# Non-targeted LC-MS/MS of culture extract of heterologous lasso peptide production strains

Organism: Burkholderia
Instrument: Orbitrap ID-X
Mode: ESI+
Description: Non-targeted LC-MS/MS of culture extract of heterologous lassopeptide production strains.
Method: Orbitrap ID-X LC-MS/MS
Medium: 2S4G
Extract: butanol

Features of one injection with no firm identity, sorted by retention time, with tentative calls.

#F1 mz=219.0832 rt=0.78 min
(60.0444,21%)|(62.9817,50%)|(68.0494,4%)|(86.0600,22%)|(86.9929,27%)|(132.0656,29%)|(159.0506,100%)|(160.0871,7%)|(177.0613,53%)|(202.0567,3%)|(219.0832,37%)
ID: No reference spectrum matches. No confident formula. By mass alone: 160.0871 C9H10N3+, 86.0600 C4H8NO+.

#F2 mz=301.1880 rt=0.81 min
(69.0334,3%)|(70.0650,100%) [C4H8N+]|(84.0807,57%) [C5H10N+]|(85.0395,4%)|(86.0600,3%)|(127.0866,40%) [C6H11N2O+]|(129.1022,24%) [C6H13N2O+]|(130.0863,11%) [C6H12NO2+]|(139.0866,4%) [C7H11N2O+]|(147.1129,8%) [C6H15N2O2+]|(155.0452,3%)|(155.0816,6%) [C7H11N2O2+]|(244.1660,3%)|(301.1884,3%) [C13H25N4O4+ (precursor)]
ID: Tentatively glycylprolyllysine, NCCCCC(NC(=O)C1CCCN1C(=O)CN)C(=O)O or a related isomer (C13H24N4O4, [M+H]+). Class: Polypeptides. Confidence 0.51.
Candidates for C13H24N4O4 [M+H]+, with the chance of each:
glycylprolyllysine, NCCCCC(NC(=O)C1CCCN1C(=O)CN)C(=O)O, p=51%
none of these, p=49%

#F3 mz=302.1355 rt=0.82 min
(70.0651,12%) [C4H8N+]|(71.0684,4%)|(86.0600,100%) [C4H8NO+]|(127.0867,3%)|(128.0901,2%)|(132.0657,16%) [C5H10NO3+]|(143.0817,78%) [C6H11N2O2+]|(171.0769,12%) [C7H11N2O3+]|(245.1142,3%)
ID: C12H20N3O6+; most likely C12H19N3O6 as [M+H]+. No structure assigned. A better scan would help confirm this. Confidence 0.76.
Candidates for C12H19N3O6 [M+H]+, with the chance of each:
Glypromate, NCC(=O)N1CCCC1C(=O)NC(CCC(=O)O)C(=O)O, p=29%
Pro-Gly-Glu, O=C(O)CCC(NC(=O)CNC(=O)C1CCCN1)C(=O)O, p=6%
NCC(=O)N1CC(O)CC1C(=O)N1CC(O)CC1C(=O)O, p=3%
none of these, p=62%

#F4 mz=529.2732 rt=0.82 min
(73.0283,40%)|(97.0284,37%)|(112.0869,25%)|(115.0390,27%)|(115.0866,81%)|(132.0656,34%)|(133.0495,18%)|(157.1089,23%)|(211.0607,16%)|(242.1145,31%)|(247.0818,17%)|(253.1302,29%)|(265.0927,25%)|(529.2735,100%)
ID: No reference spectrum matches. Tentative formulas, best first: C21H37N8O8+, score 0.77; C20H41N4O12+, score 0.20. Top candidate: [M+H]+ of C21H36N8O8. Assuming C21H37N8O8+: main product ions: 253.1302 C11H17N4O3+, 157.1089 C6H13N4O+, 133.0495 C5H9O4+, 132.0656 C5H10NO3+, 115.0866 C5H11N2O+, 115.0390 C5H7O3+, 112.0869 C5H10N3+, 97.0284 C5H5O2+, 73.0283 C3H5O2+.

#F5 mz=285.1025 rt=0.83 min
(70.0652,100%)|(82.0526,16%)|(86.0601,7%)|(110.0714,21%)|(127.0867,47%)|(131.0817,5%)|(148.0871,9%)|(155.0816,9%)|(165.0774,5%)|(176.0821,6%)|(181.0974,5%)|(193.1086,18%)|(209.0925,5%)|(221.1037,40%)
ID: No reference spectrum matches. Tentative formulas, best first: C11H17N4O3S+, score 0.08. By mass alone: 155.0816 C7H11N2O2+, 148.0871 C8H10N3+, 131.0817 C5H11N2O2+, 127.0867 C6H11N2O+, 110.0714 C5H8N3+, 86.0601 C4H8NO+, 70.0652 C4H8N+. Possible markers: 110.0714 (histidine immonium), 70.0652 (proline immonium).

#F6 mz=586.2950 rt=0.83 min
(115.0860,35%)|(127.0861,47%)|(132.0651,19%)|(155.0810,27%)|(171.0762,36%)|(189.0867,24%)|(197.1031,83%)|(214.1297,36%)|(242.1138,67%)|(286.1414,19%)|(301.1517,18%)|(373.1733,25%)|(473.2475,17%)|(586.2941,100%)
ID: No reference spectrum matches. No confident formula. By mass alone: 171.0762 C7H11N2O3+, 132.0651 C5H10NO3+.

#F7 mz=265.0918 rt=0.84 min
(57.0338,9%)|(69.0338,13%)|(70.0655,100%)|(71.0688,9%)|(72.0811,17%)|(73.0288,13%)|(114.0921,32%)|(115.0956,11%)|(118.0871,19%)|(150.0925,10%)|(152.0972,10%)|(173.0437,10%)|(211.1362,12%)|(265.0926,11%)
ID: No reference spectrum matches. No confident formula. By mass alone: 73.0288 C3H5O2+, 72.0811 C4H10N+, 70.0655 C4H8N+, 69.0338 C4H5O+, 57.0338 C3H5O+. Possible markers: 70.0655 (proline immonium).

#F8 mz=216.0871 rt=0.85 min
(56.0494,41%) [C3H6N+]|(60.0555,82%)|(68.0493,18%) [C4H6N+]|(70.0650,60%) [C4H8N+]|(82.0650,46%) [C5H8N+]|(84.0443,21%) [C4H6NO+]|(84.0806,71%) [C5H10N+]|(85.0395,24%)|(94.0650,25%) [C6H8N+]|(97.0283,24%) [C5H5O2+]|(109.0508,100%)|(110.0600,20%) [C6H8NO+]|(152.0707,19%) [C8H10NO2+ (CH2O2 + H2O lost)]|(154.0725,28%)
ID: C9H14NO5+; most likely C9H13NO5 as [M+H]+. No structure assigned. A better scan would help confirm this. Confidence 0.78.

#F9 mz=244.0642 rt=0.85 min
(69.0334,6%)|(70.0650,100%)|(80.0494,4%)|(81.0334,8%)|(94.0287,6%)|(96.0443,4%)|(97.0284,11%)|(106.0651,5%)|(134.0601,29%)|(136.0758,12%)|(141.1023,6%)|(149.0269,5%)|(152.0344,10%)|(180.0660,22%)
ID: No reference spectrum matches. Tentative formulas, best first: C10H14NO4S+, score 0.87. Top candidate: [M+H]+ of C10H13NO4S. Assuming C10H14NO4S+: peaks explained: 180.0660 C9H10NO3+, 152.0344 C7H6NO3+, 149.0269 C5H9O3S+, 136.0758 C8H10NO+, 134.0601 C8H8NO+, 106.0651 C7H8N+, 97.0284 C5H5O2+, 96.0443 C5H6NO+, 94.0287 C5H4NO+, 81.0334 C5H5O+, 80.0494 C5H6N+, 70.0650 C4H8N+, 69.0334 C4H5O+.

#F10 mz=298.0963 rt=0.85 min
(69.0335,100%) [C4H5O+]|(74.0237,10%) [C2H4NO2+]|(75.0264,6%) [C3H7S+]|(81.0335,19%) [C5H5O+]|(96.0444,5%) [C5H6NO+]|(97.0285,6%) [C5H5O2+]|(105.0369,7%) [C4H9OS+]|(112.0393,10%) [C5H6NO2+]|(134.0600,46%) [C8H8NO+]|(136.0757,18%) [C8H10NO+]|(149.0266,12%) [C5H9O3S+]|(152.0341,13%) [C7H6NO3+]|(166.0531,6%) [C5H12NO3S+]|(180.0655,53%) [C9H10NO3+]
ID: C10H20NO7S+; most likely C10H19NO7S as [M+H]+. No structure assigned. Class: Carboxylic acids and derivatives. Confidence 0.76.

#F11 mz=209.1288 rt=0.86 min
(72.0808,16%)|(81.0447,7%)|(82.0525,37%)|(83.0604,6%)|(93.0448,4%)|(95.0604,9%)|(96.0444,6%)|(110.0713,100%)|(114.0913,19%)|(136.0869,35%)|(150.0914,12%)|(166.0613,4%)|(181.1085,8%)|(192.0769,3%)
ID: Best ion formula, uncertain: C11H17N2O2+.

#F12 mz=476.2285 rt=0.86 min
(70.0650,92%) [C4H8N+]|(127.0865,28%) [C6H11N2O+]|(132.0654,39%) [C5H10NO3+]|(205.0972,82%) [C11H13N2O2+]|(206.1004,100%)|(223.1079,16%) [C11H15N2O3+]|(224.1106,16%)|(233.0922,18%) [C12H13N2O3+]|(234.0954,23%)|(255.1451,42%) [C11H19N4O3+]|(385.2072,32%)|(412.2306,99%) [C17H30N7O5+ (CH4OS lost)]|(422.1743,19%) [C18H26N6O4S+•]|(476.2276,49%) [C18H34N7O6S+ (precursor)]
ID: C18H34N7O6S+; most likely C18H33N7O6S as [M+H]+. No structure assigned. Class: Polypeptides. A better scan would help confirm this. Confidence 0.87.

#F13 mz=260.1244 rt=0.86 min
(70.0651,100%) [C4H8N+]|(86.0601,11%) [C4H8NO+]|(127.0868,27%) [C6H11N2O+]|(155.0819,3%)|(203.1035,3%)
ID: Tentatively Gly-Pro-Ser, NCC(=O)N1CCCC1C(=O)NC(CO)C(=O)O or a related isomer (C10H17N3O5, [M+H]+). Confidence 0.61.
Candidates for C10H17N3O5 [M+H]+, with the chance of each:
Gly-Pro-Ser, NCC(=O)N1CCCC1C(=O)NC(CO)C(=O)O, p=61%
none of these, p=39%

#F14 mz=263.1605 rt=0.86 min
(56.0496,4%)|(70.0652,96%) [C4H8N+]|(72.0445,5%) [C3H6NO+]|(72.0808,28%) [C4H10N+]|(81.0335,4%) [C5H5O+]|(96.0445,11%) [C5H6NO+]|(112.0758,7%) [C6H10NO+]|(114.0915,100%) [C6H12NO+]|(130.0500,4%)|(131.1180,9%) [C6H15N2O+]|(150.0915,35%) [C9H12NO+]|(166.0535,5%)|(199.1080,5%) [C9H15N2O3+ (C2H8O2 lost)]|(209.1288,34%) [C11H17N2O2+ (3 H2O lost)]
ID: C11H23N2O5+; most likely C11H22N2O5 as [M+H]+. No structure assigned. Confidence 0.86.

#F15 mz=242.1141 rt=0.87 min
(70.0652,100%) [C4H8N+]|(71.0605,13%) [C3H7N2+]|(84.0809,8%) [C5H10N+]|(85.0398,8%) [C3H5N2O+]|(86.0601,9%) [C4H8NO+]|(96.0445,5%) [C5H6NO+]|(98.0602,12%) [C5H8NO+]|(108.0809,7%) [C7H10N+]|(125.0711,10%) [C6H9N2O+]|(127.0867,21%) [C6H11N2O+]|(145.0974,7%) [C6H13N2O2+ (C4H3NO2 lost)]|(150.0551,24%) [C8H8NO2+ (C2H8N2O2 lost)]|(155.0816,45%) [C7H11N2O2+ (C3H5NO2 lost)]|(179.1182,18%)
ID: Best ion formula, uncertain: C10H16N3O4+. Confidence 0.80.

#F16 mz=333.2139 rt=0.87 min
(70.0649,15%) [C4H8N+]|(71.0682,4%)|(72.0805,7%) [C4H10N+]|(75.0551,21%) [C2H7N2O+]|(82.0649,18%) [C5H8N+]|(86.0962,49%) [C5H12N+]|(100.0755,25%) [C5H10NO+]|(127.0865,9%) [C6H11N2O+]|(128.0705,100%) [C6H10NO2+]|(143.1178,81%) [C7H15N2O+]|(145.0971,73%) [C6H13N2O2+]|(146.0811,11%) [C6H12NO3+]|(163.1078,46%) [C6H15N2O3+]|(183.1131,4%)
ID: C14H29N4O5+; most likely C14H28N4O5 as [M+H]+. No structure assigned. Confidence 0.89.

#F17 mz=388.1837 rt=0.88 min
(70.0651,100%) [C4H8N+]|(71.0684,4%)|(86.0600,3%)|(127.0866,71%) [C6H11N2O+]|(141.1023,3%)|(145.0608,10%) [C5H9N2O3+]|(147.0765,4%) [C5H11N2O3+]|(155.0815,28%) [C7H11N2O2+]|(216.0982,3%)|(226.1190,6%) [C10H16N3O3+]|(229.1187,4%) [C10H17N2O4+]|(230.1218,7%)|(242.1139,6%) [C10H16N3O4+]|(244.1294,3%)
ID: C15H26N5O7+; most likely C15H25N5O7 as [M+H]+. No structure assigned. Class: Polypeptides. Confidence 0.78.

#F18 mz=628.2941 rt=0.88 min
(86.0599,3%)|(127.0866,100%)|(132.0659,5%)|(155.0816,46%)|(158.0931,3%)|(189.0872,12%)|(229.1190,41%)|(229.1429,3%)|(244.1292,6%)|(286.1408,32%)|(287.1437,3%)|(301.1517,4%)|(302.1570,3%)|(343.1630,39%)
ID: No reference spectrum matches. No confident formula. By mass alone: 155.0816 C7H11N2O2+, 132.0659 C5H10NO3+, 127.0866 C6H11N2O+.

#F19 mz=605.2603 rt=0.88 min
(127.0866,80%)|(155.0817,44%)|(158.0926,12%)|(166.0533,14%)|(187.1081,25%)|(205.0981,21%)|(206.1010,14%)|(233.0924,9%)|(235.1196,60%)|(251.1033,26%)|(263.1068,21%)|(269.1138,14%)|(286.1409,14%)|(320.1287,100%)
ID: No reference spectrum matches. No confident formula. By mass alone: 158.0926 C6H12N3O2+, 155.0817 C7H11N2O2+, 127.0866 C6H11N2O+.

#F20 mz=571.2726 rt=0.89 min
(127.0865,100%) [C6H11N2O+]|(132.0654,7%) [C5H10NO3+]|(145.1335,10%) [C7H17N2O+]|(155.0814,52%) [C7H11N2O2+]|(158.0923,4%) [C6H12N3O2+]|(229.1184,7%) [C10H17N2O4+]|(286.1398,70%) [C12H20N3O5+]|(427.2170,2%)
ID: Best ion formula, uncertain: C24H39N6O10+. This ion alone may not settle the call. Confidence 0.81.

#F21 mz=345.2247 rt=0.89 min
(70.0652,100%) [C4H8N+]|(74.0601,7%) [C3H8NO+]|(75.0553,2%)|(86.0965,4%) [C5H12N+]|(116.0707,4%)|(127.0866,13%) [C6H11N2O+]|(131.0816,5%) [C5H11N2O2+]|(143.1180,10%) [C7H15N2O+]|(155.0815,5%) [C7H11N2O2+]|(158.0925,3%)|(175.1191,7%) [C6H15N4O2+]|(187.1078,53%) [C8H15N2O3+]|(217.1185,9%) [C9H17N2O4+]|(244.1293,4%)
ID: C14H29N6O4+; most likely C14H28N6O4 as [M+H]+. No structure assigned. Confidence 0.87.

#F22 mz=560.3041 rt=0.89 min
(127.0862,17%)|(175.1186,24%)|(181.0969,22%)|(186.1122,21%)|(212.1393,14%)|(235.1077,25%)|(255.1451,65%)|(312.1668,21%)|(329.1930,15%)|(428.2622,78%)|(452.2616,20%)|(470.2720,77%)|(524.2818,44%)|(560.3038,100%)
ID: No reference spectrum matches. No confident formula. Mass differences fit 2 H2O to 524.2818, C5H8O4 to 428.2622.

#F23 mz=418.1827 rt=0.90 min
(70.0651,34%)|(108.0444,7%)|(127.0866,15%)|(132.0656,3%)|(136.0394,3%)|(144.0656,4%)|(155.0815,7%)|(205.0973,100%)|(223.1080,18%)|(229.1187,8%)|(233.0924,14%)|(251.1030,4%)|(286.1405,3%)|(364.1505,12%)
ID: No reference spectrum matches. Tentative formulas, best first: C17H28N3O9+, score 0.68. Top candidate: [M+H]+ of C17H27N3O9. Assuming C17H28N3O9+: fragments: 364.1505 C17H22N3O6+, 229.1187 C10H17N2O4+, 223.1080 C11H15N2O3+, 205.0973 C11H13N2O2+, 155.0815 C7H11N2O2+, 127.0866 C6H11N2O+, 108.0444 C6H6NO+, 70.0651 C4H8N+. Mass differences fit 3 H2O to 364.1505.

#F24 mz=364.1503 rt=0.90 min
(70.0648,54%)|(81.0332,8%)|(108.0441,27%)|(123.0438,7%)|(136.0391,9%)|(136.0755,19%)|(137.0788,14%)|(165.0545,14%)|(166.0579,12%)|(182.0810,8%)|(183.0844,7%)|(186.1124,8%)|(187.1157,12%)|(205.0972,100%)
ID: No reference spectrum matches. Tentative formulas, best first: C17H22N3O6+, score 0.45. By mass alone: 136.0755 C8H10NO+, 123.0438 C7H7O2+, 108.0441 C6H6NO+, 81.0332 C5H5O+, 70.0648 C4H8N+. Possible markers: 136.0755 (tyrosine immonium), 70.0648 (proline immonium).

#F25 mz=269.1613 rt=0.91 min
(70.0649,100%) [C4H8N+]|(108.0443,3%)|(110.0712,9%) [C5H8N3+]|(115.0865,17%) [C5H11N2O+]|(127.0865,40%) [C6H11N2O+]|(155.0815,7%) [C7H11N2O2+]|(212.1399,4%)
ID: Tentatively NCC(=O)N1CCCC1C(=O)N1CCCC1C(N)=O or a related isomer (C12H20N4O3, [M+H]+). Confidence 0.50.
Candidates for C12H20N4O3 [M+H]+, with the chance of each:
NCC(=O)N1CCCC1C(=O)N1CCCC1C(N)=O, p=50%
none of these, p=50%

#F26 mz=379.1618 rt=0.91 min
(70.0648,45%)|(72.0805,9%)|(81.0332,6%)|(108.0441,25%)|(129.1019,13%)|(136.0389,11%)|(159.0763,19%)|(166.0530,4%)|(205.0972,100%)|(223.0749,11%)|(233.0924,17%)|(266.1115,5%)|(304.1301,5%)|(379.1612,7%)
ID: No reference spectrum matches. Tentative formulas, best first: C17H23N4O6+, score 0.52. Top candidate: [M+H]+ of C17H22N4O6. Assuming C17H23N4O6+: peaks explained: 304.1301 C15H18N3O4+, 233.0924 C12H13N2O3+, 223.0749 C15H11O2+, 205.0972 C11H13N2O2+, 159.0763 C6H11N2O3+, 136.0389 C7H6NO2+, 129.1019 C6H13N2O+, 108.0441 C6H6NO+, 81.0332 C5H5O+, 72.0805 C4H10N+, 70.0648 C4H8N+.

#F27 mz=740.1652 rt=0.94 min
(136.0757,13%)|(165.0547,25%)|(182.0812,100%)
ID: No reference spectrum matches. Tentative formulas, best first: C29H35NNaO20+, score 0.46; C24H39NO23P+, score 0.43. By mass alone: 136.0757 C8H10NO+.

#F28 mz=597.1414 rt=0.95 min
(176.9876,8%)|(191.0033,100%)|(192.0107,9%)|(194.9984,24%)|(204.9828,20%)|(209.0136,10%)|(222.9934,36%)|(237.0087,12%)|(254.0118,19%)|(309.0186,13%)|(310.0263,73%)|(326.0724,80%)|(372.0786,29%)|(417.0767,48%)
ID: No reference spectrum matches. No confident formula. Mass differences fit C6H12O6 to 417.0767.

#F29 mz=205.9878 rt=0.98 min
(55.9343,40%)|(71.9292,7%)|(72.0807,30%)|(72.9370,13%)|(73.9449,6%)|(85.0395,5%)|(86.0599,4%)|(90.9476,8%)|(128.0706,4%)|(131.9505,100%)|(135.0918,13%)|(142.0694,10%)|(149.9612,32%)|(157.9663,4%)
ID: Reads as inorganic or metal-containing ion. Confidence 0.80.
